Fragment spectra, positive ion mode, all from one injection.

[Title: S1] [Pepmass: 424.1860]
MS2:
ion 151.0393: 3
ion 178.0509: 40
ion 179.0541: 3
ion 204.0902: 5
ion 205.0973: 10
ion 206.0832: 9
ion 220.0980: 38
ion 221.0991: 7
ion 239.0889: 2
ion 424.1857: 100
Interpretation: Likely formula C23H25N3O5 ([M+H]+, ion C23H26N3O5+). It comes off at 2.9 min.
Peak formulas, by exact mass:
- 151.0393 C8H7O3+
- 178.0509 C9H8NO3+
- 204.0902 C11H12N2O2+•
- 205.0973 C11H13N2O2+
- 206.0832 C11H12NO3+
- 220.0980 C12H14NO3+
- 424.1857 C23H26N3O5+ precursor

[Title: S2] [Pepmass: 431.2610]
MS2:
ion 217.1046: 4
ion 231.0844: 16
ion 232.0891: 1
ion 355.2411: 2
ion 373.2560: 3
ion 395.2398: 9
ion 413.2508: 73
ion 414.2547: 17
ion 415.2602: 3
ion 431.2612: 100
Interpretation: Likely formula C20H40O8 ([M+Na]+, ion C20H40NaO8+). A better scan would help confirm this. It comes off at 3.8 min.
Peak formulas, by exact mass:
- 217.1046 C8H18NaO5+
- 231.0844 C8H16NaO6+
- 413.2508 C20H38NaO7+ (H2O lost)
- 431.2612 C20H40NaO8+ precursor

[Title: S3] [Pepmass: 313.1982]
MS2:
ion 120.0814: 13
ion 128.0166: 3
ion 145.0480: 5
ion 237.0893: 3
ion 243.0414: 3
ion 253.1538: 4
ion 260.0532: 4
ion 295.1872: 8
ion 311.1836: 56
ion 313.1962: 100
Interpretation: Formula: undetermined. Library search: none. It comes off at 3.1 min.

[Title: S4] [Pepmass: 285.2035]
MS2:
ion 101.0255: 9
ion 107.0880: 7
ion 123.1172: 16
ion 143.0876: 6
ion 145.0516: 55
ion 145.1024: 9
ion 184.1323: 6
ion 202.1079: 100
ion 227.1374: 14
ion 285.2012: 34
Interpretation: Formula: undetermined. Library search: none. It comes off at 3.5 min.

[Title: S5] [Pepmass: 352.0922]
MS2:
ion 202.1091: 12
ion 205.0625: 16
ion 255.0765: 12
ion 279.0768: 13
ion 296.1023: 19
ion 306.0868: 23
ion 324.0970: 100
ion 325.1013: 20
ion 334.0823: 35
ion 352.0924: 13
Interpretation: Likely formula C18H13N3O5 ([M+H]+, ion C18H14N3O5+). It comes off at 3.0 min.

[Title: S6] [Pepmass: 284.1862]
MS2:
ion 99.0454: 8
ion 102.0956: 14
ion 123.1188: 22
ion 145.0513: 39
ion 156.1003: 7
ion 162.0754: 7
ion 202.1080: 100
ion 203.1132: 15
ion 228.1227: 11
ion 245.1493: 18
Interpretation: Ion formula probably C15H26NO4+. A better scan would help confirm this. It comes off at 3.6 min.
Peak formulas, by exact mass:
- 99.0454 C5H7O2+
- 145.0513 C6H9O4+
- 202.1080 C9H16NO4+ (C6H10 lost)
- 228.1227 C11H18NO4+ (C4H8 lost)

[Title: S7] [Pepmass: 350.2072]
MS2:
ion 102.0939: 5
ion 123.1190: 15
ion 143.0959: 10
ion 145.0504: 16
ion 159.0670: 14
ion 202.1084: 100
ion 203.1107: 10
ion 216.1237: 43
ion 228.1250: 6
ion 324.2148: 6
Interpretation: Tentative formulas, best first: C18H28N3O4+ (57% of fragment height). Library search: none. It comes off at 3.1 min.

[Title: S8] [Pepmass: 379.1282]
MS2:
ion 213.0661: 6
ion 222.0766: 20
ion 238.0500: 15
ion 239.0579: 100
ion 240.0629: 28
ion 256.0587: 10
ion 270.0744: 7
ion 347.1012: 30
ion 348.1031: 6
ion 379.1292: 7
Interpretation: Reads as metal adduct ion. It comes off at 3.2 min.

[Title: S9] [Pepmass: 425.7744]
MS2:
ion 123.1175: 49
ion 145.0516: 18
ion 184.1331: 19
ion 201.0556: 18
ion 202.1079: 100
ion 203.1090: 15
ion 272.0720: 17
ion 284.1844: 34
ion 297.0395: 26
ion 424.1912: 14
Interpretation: Small ions: 123.1175 C9H15+. Formula: undetermined. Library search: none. It comes off at 3.5 min.

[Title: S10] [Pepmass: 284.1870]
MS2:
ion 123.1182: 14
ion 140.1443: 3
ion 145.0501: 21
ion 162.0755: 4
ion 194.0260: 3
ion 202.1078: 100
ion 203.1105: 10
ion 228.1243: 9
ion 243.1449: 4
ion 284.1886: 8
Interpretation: Ion formula probably C15H26NO4+. A better scan would help confirm this. It comes off at 2.9 min.
Peak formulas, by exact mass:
- 123.1182 C9H15+
- 145.0501 C6H9O4+
- 202.1078 C9H16NO4+ (C6H10 lost)
- 228.1243 C11H18NO4+ (C4H8 lost)
- 284.1886 C15H26NO4+ precursor

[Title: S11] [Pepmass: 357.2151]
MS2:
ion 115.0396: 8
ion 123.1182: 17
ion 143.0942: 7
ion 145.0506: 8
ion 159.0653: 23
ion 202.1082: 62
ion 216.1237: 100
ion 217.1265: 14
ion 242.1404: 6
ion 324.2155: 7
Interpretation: Probably not a sample metabolite as such: magnesium adduct ion, MgC17H34N2O2Cl+. It comes off at 3.3 min.

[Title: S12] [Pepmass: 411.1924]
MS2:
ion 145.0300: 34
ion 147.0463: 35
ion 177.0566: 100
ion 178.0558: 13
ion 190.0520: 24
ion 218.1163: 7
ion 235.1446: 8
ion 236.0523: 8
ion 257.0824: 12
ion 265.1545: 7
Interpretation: Likely COc1cc(C=CC(=O)NCCCCNC(=O)C=Cc2ccc(O)cc2)ccc1O (C23H26N2O5, [M+H]+). It comes off at 3.7 min.
Peak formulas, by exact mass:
- 145.0300 C9H5O2+
- 177.0566 C10H9O3+ feruloyl acylium
- 190.0520 C10H8NO3+
- 235.1446 C13H19N2O2+ from *NCCCCNC(=O)C=Cc1ccc(O)cc1
- 257.0824 C15H13O4+
- 265.1545 C14H21N2O3+
Candidates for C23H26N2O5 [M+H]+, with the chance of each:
- 74% COc1cc(C=CC(=O)NCCCCNC(=O)C=Cc2ccc(O)cc2)ccc1O
- 26% not listed

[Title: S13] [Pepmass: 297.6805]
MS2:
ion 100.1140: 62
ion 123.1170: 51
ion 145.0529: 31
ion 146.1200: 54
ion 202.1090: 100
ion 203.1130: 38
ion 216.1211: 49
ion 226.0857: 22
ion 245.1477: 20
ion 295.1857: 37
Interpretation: Formula: undetermined. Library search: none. It comes off at 3.5 min.

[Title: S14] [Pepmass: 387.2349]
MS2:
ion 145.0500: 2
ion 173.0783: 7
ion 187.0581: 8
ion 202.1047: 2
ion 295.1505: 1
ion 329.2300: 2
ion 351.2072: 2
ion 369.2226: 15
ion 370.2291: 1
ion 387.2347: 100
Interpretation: Ion formula probably C18H36NaO7+. It comes off at 3.8 min.

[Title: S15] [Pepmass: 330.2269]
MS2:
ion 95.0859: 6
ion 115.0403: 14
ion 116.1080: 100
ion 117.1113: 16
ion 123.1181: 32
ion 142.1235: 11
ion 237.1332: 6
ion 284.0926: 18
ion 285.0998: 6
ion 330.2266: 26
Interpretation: Ion formula probably C17H32NO5+. A better scan would help confirm this. It comes off at 2.8 min.
Peak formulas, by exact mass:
- 95.0859 C7H11+
- 115.0403 C5H7O3+
- 116.1080 C6H14NO+
- 123.1181 C9H15+
- 142.1235 C8H16NO+
- 330.2266 C17H32NO5+ precursor

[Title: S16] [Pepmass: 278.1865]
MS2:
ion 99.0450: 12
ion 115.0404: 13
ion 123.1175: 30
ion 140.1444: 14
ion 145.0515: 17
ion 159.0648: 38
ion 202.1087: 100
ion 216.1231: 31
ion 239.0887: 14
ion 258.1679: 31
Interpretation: Small ions: 140.1444 C9H18N+, 123.1175 C9H15+, 99.0450 C5H7O2+. Formula: undetermined. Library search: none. It comes off at 2.9 min.

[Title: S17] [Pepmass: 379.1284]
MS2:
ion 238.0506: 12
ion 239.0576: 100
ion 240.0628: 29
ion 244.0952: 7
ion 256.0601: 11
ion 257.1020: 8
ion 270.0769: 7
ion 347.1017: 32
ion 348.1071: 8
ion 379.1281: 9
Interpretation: Reads as metal adduct ion. It comes off at 3.1 min.

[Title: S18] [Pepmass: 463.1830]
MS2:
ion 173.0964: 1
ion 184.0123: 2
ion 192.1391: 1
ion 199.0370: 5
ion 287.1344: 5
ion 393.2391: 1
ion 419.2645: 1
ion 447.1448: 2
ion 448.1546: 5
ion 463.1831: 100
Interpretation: Ion formula probably C24H28N2NaO6+. It comes off at 3.7 min.

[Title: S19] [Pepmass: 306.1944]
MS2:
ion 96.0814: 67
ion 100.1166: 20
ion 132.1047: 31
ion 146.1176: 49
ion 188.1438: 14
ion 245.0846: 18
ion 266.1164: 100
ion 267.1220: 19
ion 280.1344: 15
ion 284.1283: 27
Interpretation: Small ions: 96.0814 C6H10N+. Formula: undetermined. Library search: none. It comes off at 3.5 min.

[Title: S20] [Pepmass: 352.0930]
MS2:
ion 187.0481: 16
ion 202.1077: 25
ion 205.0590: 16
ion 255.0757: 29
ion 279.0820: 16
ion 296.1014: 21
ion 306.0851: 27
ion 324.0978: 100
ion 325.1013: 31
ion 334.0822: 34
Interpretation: Ion formula probably C18H14N3O5+. A better scan would help confirm this. It comes off at 3.0 min.

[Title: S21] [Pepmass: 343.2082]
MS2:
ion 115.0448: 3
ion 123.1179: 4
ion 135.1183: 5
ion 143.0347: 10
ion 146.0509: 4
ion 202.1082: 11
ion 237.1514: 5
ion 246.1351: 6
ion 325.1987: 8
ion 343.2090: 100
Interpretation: Composition C16H32NaO6+; not identified further. A better scan would help confirm this. It comes off at 3.7 min.

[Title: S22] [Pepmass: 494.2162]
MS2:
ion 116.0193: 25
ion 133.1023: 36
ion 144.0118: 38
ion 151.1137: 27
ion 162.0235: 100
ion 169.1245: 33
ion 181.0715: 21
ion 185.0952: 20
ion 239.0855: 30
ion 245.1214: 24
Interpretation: Likely formula C20H35N3O9S ([M+H]+, ion C20H36N3O9S+). A better scan would help confirm this. It comes off at 2.9 min.
Peak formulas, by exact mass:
- 133.1023 C10H13+
- 144.0118 C5H6NO2S+
- 162.0235 C5H8NO3S+
- 181.0715 C6H13O6+
- 185.0952 C11H11N3+•
- 245.1214 C12H21O3S+
Candidates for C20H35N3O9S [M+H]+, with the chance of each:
- 14% NC(CCC(=O)NC(CSC(CCCCCCCO)CC(=O)O)C(=O)NCC(=O)O)C(=O)O (in silico)
- 86% not listed

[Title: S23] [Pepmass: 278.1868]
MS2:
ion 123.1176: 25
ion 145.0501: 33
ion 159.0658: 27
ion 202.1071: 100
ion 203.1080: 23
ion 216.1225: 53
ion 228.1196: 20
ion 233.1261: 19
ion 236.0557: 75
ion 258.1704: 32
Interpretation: Small ions: 123.1176 C9H15+. Formula: undetermined. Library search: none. It comes off at 3.0 min.

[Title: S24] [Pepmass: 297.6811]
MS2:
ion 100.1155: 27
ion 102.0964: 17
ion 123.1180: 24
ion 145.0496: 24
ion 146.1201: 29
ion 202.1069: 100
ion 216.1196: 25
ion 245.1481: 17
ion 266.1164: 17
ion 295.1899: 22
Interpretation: Formula: undetermined. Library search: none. It comes off at 3.4 min.

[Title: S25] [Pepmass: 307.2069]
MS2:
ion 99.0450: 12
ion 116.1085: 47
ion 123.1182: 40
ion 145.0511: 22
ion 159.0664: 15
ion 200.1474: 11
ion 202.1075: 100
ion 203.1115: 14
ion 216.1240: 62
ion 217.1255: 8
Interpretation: Small ions: 123.1182 C9H15+, 116.1085 C6H14NO+, 99.0450 C5H7O2+. Formula: undetermined. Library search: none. It comes off at 3.1 min.

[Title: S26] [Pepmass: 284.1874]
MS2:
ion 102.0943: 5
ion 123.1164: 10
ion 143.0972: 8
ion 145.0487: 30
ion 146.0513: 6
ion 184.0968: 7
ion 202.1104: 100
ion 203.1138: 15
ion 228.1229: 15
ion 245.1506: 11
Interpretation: Ion formula probably C15H26NO4+. A better scan would help confirm this. Some main peaks are unassigned, so the spectrum may be mixed. It comes off at 3.7 min.

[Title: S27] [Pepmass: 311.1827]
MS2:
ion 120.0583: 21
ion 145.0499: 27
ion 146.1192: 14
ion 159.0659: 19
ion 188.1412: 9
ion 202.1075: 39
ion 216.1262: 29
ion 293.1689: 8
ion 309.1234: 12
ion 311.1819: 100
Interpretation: Small ions: 146.1192 C7H16NO2+. Formula: undetermined. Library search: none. It comes off at 3.3 min.

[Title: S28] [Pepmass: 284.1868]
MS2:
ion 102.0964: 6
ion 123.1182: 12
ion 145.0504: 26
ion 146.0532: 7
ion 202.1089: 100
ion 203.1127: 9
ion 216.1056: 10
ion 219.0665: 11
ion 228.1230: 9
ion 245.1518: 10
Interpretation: Composition C15H26NO4+; not identified further. A better scan would help confirm this. It comes off at 3.5 min.
Peak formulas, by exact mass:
- 123.1182 C9H15+
- 145.0504 C6H9O4+
- 202.1089 C9H16NO4+ (C6H10 lost)
- 228.1230 C11H18NO4+ (C4H8 lost)

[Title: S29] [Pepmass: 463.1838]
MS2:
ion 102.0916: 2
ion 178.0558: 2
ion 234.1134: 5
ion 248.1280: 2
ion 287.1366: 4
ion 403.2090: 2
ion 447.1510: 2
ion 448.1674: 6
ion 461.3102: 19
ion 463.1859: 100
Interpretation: Composition C24H28N2NaO6+; not identified further. Another ion of the same compound would help confirm this. It comes off at 3.8 min.

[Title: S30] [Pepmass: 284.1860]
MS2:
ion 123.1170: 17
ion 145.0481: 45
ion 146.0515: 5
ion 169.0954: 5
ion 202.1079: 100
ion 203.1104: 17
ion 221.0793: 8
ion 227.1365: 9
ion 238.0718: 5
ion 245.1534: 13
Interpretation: Composition C15H26NO4+; not identified further. A better scan would help confirm this. It comes off at 3.7 min.
Peak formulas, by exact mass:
- 123.1170 C9H15+
- 202.1079 C9H16NO4+ (C6H10 lost)

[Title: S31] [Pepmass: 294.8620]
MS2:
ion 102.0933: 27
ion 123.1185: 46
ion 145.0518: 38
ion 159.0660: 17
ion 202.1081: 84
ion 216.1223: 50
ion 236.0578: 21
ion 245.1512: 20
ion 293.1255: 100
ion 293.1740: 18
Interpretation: Formula: undetermined. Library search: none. It comes off at 3.5 min.

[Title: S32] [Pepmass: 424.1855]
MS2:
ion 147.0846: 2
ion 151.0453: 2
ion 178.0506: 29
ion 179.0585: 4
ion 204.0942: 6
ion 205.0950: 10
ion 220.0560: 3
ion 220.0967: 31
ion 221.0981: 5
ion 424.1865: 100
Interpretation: Likely formula C23H25N3O5 ([M+H]+, ion C23H26N3O5+). It comes off at 2.8 min.
Peak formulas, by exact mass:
- 178.0506 C9H8NO3+
- 179.0585 C9H9NO3+•
- 204.0942 C16H12+•
- 220.0967 C12H14NO3+
- 424.1865 C23H26N3O5+ precursor

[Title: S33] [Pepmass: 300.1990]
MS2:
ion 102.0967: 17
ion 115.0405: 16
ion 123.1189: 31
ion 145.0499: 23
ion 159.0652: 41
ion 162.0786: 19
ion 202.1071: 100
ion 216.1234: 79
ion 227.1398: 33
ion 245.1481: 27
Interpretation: Formula: undetermined. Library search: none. It comes off at 2.7 min.

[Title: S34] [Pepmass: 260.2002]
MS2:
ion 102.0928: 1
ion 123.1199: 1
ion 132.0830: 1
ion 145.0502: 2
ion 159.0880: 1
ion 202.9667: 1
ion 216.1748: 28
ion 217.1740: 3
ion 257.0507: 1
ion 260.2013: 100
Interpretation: Likely formula C17H25NO ([M+H]+, ion C17H26NO+). A better scan would help confirm this. It comes off at 3.6 min.
Peak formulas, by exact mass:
- 102.0928 C5H12NO+
- 216.1748 C15H22N+ (C2H4O lost)
- 260.2013 C17H26NO+ precursor

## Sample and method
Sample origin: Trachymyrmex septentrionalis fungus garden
Instrument: maXis
Study design: Fungus garden of the leafcutter-like ant Trachymyrmex septentrionalis was deconstructed into fungus garden samples, corn flour substrate, ant trash and ants. Extracts were profiled by LC-MS/MS to map the chemistry of each component.
Sample: method: C18 reversed phase, ESI positive, maXis Q-TOF; material: ant trash material; extract: dichloromethane:methanol 2:1
Title: 3D Trachymyrmex septentrionalis fungus garden deconstruction
